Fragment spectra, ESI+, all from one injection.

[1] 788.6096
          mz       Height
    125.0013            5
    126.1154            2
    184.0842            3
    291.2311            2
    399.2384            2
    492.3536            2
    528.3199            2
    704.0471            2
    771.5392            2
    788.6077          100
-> Tentatively the lipid PC 36:1 (C44H86NO8P, [M+H]+). RT = 720 s

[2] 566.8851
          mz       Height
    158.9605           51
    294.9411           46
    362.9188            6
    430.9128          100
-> Reads as inorganic or metal-containing ion. (p = 0.80). RT = 772 s

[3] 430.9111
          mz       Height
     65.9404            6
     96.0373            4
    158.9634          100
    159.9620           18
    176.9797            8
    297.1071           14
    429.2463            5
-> Reads as inorganic or metal-containing ion. A better scan would help confirm this. (p = 0.78). RT = 777 s

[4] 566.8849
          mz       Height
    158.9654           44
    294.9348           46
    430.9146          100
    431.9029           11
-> Reads as inorganic or metal-containing ion. (p = 0.80). RT = 778 s

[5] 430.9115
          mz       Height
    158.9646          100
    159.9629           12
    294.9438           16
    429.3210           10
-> Reads as inorganic or metal-containing ion. (p = 0.80). RT = 779 s

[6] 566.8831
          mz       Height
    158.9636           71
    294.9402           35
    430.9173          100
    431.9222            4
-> Reads as inorganic or metal-containing ion. (p = 0.80). RT = 792 s

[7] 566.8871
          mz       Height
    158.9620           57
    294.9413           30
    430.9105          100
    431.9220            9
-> Reads as inorganic or metal-containing ion. (p = 0.80). RT = 795 s

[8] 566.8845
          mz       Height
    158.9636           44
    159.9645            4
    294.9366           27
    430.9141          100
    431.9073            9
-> Reads as inorganic or metal-containing ion. (p = 0.80). RT = 801 s

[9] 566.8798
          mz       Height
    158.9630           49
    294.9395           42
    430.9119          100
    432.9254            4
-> Reads as inorganic or metal-containing ion. (p = 0.80). RT = 810 s

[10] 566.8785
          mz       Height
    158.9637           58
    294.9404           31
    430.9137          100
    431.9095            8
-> Reads as inorganic or metal-containing ion. (p = 0.80). RT = 818 s

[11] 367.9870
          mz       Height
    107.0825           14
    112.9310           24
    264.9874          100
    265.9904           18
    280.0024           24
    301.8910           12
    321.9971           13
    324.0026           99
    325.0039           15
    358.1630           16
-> Probably not a sample metabolite as such: iron adduct ion, FeC9H14NO11+. A better scan would help confirm this. (p = 0.62). RT = 913 s

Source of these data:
Source: Homo sapiens
Instrument: micrOTOF-Q II
Study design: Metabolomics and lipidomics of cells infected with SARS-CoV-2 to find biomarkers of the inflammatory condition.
Method: HPLC-MS, micrOTOF-Q II
Data set: Study on the metabolomics and lipidomics approach of cells infected by SARS-CoV-2 virus (Brazil)
Accession: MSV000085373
